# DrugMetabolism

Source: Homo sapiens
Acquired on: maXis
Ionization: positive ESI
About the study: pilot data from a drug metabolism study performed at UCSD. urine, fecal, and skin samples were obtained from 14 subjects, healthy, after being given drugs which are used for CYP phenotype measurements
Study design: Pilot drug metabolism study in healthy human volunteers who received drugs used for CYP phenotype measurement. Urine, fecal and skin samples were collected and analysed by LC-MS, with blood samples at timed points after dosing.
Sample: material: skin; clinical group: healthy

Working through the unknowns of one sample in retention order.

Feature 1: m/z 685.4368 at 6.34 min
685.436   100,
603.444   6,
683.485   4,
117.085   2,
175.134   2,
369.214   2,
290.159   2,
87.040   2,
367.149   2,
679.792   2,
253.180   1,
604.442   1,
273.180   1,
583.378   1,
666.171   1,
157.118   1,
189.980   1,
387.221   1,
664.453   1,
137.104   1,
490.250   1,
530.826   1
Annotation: Composition C42H63NaO4P+; not identified further. Another ion of the same compound would help confirm this.

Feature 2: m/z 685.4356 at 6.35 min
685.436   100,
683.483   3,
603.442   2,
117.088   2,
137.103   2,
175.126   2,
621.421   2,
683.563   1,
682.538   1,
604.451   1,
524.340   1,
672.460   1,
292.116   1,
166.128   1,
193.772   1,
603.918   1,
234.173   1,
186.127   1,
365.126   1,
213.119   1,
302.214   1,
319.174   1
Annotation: Composition C42H63NaO4P+; not identified further. Another ion of the same compound would help confirm this.

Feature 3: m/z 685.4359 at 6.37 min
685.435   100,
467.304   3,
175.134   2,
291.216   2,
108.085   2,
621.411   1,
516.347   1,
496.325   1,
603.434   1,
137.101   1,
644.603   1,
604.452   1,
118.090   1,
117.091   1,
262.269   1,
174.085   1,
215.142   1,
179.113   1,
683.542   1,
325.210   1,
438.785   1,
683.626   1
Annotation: Composition C42H63NaO4P+; not identified further. Another ion of the same compound would help confirm this.

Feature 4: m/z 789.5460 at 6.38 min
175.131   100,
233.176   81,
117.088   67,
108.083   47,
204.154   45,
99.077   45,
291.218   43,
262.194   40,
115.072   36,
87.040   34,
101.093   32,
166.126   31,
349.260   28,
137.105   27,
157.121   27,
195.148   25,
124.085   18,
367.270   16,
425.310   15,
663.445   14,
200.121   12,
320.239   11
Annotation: Best ion formula, uncertain: C46H78O8P+. Another ion of the same compound would help confirm this. Much of the strong signal is not assigned to this ion.

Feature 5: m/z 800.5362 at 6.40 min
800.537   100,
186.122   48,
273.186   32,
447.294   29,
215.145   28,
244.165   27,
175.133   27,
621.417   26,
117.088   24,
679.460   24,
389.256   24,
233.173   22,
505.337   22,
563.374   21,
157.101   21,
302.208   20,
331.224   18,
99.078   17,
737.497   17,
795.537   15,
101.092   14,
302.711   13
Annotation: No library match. Formula: undetermined. Small ions: 157.101 C12H13+.

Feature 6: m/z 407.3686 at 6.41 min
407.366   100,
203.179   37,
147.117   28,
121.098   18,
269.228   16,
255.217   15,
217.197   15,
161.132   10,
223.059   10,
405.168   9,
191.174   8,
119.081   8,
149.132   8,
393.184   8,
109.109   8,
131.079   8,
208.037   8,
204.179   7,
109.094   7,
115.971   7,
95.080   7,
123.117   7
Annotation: Best ion formula, uncertain: C30H47+.

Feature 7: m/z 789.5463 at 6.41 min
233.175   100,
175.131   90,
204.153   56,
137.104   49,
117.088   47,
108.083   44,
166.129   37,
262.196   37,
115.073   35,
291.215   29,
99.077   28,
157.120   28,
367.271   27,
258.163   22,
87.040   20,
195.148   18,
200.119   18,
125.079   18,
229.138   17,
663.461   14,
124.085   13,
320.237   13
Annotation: Best ion formula, uncertain: C46H78O8P+. Another ion of the same compound would help confirm this. Much of the strong signal is not assigned to this ion.

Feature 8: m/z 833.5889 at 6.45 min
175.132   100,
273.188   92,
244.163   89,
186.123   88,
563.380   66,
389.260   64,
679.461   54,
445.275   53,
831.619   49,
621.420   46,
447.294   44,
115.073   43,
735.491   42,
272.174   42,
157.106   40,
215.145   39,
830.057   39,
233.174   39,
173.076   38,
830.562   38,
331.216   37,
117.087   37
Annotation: A weak lead: PC 40:7, C48H82NO8P, [M+H]+. The selected precursor is its M+1 isotope peak. Estimated probability 0.62.

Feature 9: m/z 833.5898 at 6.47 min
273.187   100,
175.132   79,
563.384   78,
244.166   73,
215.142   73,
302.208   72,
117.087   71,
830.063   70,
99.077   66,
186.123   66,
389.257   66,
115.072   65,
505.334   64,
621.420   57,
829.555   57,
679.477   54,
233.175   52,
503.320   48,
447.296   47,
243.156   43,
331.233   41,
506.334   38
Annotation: A weak lead: PC 40:7, C48H82NO8P, [M+H]+. The selected precursor is its M+1 isotope peak. Estimated probability 0.60.

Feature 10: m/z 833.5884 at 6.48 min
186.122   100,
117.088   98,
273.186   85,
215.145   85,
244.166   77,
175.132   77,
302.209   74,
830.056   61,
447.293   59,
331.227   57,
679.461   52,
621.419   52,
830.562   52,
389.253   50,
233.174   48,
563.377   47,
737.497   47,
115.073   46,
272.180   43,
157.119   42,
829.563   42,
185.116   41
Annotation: A weak lead: PC 40:7, C48H82NO8P, [M+H]+. The selected precursor is its M+1 isotope peak. Estimated probability 0.54.

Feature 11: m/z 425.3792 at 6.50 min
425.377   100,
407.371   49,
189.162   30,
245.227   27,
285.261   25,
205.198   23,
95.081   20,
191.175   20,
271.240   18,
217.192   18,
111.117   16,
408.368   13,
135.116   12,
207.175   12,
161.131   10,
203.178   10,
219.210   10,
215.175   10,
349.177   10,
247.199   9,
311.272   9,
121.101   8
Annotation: Composition C30H49O+; not identified further.

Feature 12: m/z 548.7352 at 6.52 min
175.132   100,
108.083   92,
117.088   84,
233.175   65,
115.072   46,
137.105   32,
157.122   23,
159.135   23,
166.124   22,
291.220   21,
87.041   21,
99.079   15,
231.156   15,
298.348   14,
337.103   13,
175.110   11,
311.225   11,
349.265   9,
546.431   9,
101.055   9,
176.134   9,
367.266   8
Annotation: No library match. Formula: undetermined.

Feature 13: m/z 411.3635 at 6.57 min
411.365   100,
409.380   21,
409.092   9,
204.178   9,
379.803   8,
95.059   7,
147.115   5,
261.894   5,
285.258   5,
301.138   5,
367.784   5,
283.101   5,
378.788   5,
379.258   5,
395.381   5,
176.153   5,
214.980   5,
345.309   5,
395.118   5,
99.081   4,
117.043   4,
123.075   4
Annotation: Best ion formula, uncertain: C29H47O+. This scan alone may not settle the call.

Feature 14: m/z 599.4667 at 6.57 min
411.364   100 C29H47O+,
412.364   29,
178.997   8,
597.467   7,
365.138   7,
291.214   5 C15H31O5+,
413.361   5 C25H49O4+,
213.006   4,
599.461   4 C38H63O5+ (precursor),
194.994   4,
319.168   4,
271.119   4,
199.992   3,
597.373   3,
557.184   3,
215.189   3,
271.203   3,
99.074   3,
185.113   3,
446.240   3,
220.130   3,
457.188   3
Annotation: C38H63O5+; most likely C38H62O5 as [M+H]+. No structure assigned. Estimated probability 0.73.
Chance of each structure for C38H62O5 [M+H]+: 0.18 CCC(CCC(C)C1CCC2C3C(=O)C=C4CC(OC(=O)CCCCCCCC(=O)O)CCC4(C)C3CCC12C)C(C)C (in silico); 0.82 other

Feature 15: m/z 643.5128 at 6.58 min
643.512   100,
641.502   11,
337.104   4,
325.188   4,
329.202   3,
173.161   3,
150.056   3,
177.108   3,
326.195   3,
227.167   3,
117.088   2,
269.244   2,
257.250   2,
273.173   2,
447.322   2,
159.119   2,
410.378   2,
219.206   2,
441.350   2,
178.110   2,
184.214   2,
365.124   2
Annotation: Best ion formula, uncertain: C36H69N2O7+. The selected precursor is its M+2 isotope peak.

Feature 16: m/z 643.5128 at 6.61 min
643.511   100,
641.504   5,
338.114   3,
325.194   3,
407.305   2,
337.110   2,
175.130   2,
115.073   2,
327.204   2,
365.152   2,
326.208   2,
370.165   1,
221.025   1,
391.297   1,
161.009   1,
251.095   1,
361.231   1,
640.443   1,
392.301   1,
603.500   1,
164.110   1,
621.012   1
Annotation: Best ion formula, uncertain: C36H69N2O7+. The selected precursor is its M+2 isotope peak.

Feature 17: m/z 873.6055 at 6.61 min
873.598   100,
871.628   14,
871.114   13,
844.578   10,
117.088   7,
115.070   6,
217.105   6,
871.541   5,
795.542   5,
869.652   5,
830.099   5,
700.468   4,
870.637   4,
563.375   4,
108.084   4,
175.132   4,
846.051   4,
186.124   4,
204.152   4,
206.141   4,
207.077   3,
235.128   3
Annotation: Best ion formula, uncertain: C50H86N2O8P+. Another ion of the same compound would help confirm this.

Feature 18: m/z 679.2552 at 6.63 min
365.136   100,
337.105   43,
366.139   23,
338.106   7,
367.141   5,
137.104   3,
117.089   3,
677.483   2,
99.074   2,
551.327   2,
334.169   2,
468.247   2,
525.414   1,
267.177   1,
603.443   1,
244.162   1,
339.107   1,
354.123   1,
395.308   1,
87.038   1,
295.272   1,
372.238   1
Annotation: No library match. Formula: undetermined.

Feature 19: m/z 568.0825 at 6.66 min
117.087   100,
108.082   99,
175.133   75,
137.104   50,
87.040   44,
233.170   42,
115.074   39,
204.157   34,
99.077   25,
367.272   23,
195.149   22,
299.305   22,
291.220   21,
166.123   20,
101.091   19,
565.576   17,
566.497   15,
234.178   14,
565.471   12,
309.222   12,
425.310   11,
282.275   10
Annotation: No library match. Formula: undetermined. Small ions: 108.082 C7H10N+.

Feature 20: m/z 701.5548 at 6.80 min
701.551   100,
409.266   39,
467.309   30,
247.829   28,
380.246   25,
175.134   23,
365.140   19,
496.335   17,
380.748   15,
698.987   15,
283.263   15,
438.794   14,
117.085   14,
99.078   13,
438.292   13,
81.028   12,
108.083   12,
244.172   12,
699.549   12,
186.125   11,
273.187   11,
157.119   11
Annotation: Best ion formula, uncertain: C38H78NaO9+. Another ion of the same compound would help confirm this. Much of the strong signal is not assigned to this ion.

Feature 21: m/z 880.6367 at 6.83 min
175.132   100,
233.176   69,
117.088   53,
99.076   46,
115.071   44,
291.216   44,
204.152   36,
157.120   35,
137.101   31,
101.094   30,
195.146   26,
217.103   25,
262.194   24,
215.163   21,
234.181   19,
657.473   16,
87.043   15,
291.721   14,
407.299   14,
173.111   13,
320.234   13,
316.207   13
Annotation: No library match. Formula: undetermined. Small ions: 87.043 C4H7O2+.

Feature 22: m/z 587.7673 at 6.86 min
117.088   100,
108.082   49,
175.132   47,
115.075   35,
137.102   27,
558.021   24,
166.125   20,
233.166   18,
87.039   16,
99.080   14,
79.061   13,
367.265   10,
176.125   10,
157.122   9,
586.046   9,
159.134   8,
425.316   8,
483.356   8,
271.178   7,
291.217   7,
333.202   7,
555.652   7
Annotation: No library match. Formula: undetermined. Small ions: 108.082 C7H10N+.
